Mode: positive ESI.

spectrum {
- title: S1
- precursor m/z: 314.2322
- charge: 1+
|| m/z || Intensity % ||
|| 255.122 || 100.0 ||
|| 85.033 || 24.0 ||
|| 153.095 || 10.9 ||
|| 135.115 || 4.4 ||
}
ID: Best ion formula, uncertain: C17H32NO4+. This scan alone may not settle the call. Some main peaks are unassigned, so the spectrum may be mixed. tR 180 s.

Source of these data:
Source: Homo sapiens
MS platform: LTQ Velos ETD
Run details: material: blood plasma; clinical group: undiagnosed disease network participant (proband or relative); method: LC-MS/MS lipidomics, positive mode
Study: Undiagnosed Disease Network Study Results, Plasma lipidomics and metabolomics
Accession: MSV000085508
